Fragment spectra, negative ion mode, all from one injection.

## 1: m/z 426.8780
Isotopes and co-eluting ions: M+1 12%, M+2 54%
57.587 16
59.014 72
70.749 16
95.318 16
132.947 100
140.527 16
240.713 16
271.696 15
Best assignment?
Tentative composition C16H6BrCl2O5-. A better scan would help confirm this. Retention time: 8.1 min. Collision energy 77.

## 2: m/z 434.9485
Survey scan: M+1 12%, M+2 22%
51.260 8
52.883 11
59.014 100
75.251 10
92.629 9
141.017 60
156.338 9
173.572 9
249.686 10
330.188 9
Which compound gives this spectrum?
Probably not a sample metabolite as such: salt cluster ion, C8H15O12PNaK2-. A better scan would help confirm this. Estimated probability 0.85. Retention time: 8.1 min. Collision energy 77.

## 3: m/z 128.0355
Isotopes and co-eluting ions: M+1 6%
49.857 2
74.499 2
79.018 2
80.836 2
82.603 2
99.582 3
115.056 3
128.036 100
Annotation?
Tentative composition C5H6NO3-. A better scan would help confirm this. Retention time: 8.1 min. Collision energy 77.

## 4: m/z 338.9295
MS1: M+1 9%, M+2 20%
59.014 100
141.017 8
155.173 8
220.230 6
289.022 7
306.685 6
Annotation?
Probably not a sample metabolite as such: salt cluster ion, C5H10O10PK2-. A better scan would help confirm this. Estimated probability 0.92. Retention time: 8.1 min. Collision energy 77.

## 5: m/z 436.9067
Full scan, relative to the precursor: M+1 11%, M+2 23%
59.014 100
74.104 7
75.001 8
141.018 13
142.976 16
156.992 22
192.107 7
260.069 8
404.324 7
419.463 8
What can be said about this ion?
Probably not a sample metabolite as such: salt cluster ion, C5H7O14PNa5-. Estimated probability 0.85. Retention time: 8.1 min. Collision energy 77.

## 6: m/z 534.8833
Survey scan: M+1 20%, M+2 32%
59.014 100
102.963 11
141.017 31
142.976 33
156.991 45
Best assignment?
Probably not a sample metabolite as such: salt cluster ion, C5H6O14F6P2Na3-. Estimated probability 0.84. Retention time: 8.1 min. Collision energy 77.

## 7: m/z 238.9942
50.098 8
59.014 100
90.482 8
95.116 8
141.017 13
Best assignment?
Probably not a sample metabolite as such: salt cluster ion, C4H9O8PNa-. A better scan would help confirm this. Estimated probability 0.95. Retention time: 8.1 min. Collision energy 77.

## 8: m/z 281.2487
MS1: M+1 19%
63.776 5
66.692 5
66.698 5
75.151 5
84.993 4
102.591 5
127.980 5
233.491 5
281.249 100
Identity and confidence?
Ion formula C18H33O2-; adduct and structure open. A better scan would help confirm this. Retention time: 8.1 min. Collision energy 77.

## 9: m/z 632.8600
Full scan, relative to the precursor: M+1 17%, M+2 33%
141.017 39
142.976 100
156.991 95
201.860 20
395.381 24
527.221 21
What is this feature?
Probably not a sample metabolite as such: salt cluster ion, C10H17O14SCl2Na4K2-. Estimated probability 0.80. Retention time: 8.1 min. Collision energy 77.

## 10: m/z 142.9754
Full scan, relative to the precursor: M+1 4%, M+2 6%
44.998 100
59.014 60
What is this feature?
Probably not a sample metabolite as such: salt cluster ion, C3H4O4K-. Estimated probability 0.97. Retention time: 8.1 min. Collision energy 77.

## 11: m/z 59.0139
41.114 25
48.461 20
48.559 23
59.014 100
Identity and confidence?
Ion formula C2H3O2-; adduct and structure open. A better scan would help confirm this. Retention time: 8.1 min. Collision energy 77.

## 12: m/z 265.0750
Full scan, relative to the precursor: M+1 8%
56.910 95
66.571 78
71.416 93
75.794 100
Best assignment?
Tentative composition C10H17O6S-. A better scan would help confirm this. Much of the strong signal is not assigned to this ion. Retention time: 8.1 min. Collision energy 77.

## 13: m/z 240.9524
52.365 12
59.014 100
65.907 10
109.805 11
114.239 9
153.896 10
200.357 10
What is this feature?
Probably not a sample metabolite as such: salt cluster ion, C5H7O6K2-. A better scan would help confirm this. Estimated probability 0.95. Retention time: 8.1 min. Collision energy 77.

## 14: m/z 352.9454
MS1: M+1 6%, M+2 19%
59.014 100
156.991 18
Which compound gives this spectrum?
Probably not a sample metabolite as such: salt cluster ion, C6H12O10PK2-. Estimated probability 0.96. Retention time: 8.1 min. Collision energy 77.

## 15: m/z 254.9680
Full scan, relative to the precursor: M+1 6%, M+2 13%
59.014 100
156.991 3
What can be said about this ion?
Probably not a sample metabolite as such: salt cluster ion, C6H9O6K2-. Estimated probability 0.97. Retention time: 8.1 min. Collision energy 77.

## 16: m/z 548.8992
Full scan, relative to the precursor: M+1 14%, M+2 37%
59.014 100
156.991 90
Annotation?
Probably not a sample metabolite as such: salt cluster ion, C6H8O14F6P2Na3-. Estimated probability 0.88. Retention time: 8.1 min. Collision energy 77.

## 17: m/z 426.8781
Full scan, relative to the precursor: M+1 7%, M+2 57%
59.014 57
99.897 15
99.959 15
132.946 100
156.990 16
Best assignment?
Tentative composition C16H6BrCl2O5-. A better scan would help confirm this. Retention time: 8.1 min. Collision energy 77.

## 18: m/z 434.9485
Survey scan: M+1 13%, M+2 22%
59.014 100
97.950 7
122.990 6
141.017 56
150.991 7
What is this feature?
Probably not a sample metabolite as such: salt cluster ion, C8H15O12PNaK2-. A better scan would help confirm this. Estimated probability 0.85. Retention time: 8.1 min. Collision energy 77.

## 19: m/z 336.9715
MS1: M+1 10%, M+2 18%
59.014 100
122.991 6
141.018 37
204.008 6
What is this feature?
Probably not a sample metabolite as such: salt cluster ion, C8H12O8NaK2-. A better scan would help confirm this. Estimated probability 0.77. Retention time: 8.1 min. Collision energy 77.

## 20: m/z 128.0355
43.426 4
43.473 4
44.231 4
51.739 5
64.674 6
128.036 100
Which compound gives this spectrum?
Ion formula C5H6NO3-; adduct and structure open. A better scan would help confirm this. Retention time: 8.1 min. Collision energy 77.

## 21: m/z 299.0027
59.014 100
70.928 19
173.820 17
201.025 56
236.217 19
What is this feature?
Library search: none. No confident formula. Neutral losses: H3PO4 to 201.025. Retention time: 8.1 min. Collision energy 77.

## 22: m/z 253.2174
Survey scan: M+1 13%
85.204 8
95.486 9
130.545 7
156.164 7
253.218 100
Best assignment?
Ion formula C16H29O2-; adduct and structure open. A better scan would help confirm this. Retention time: 8.1 min. Collision energy 77.

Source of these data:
Sample origin: Escherichia coli
Acquired on: Thermo Orbitrap Exploris 240
This injection: time: 0 h; dose: 4x MIC; strain: clinical isolate; material: bacterial cell pellet
Title: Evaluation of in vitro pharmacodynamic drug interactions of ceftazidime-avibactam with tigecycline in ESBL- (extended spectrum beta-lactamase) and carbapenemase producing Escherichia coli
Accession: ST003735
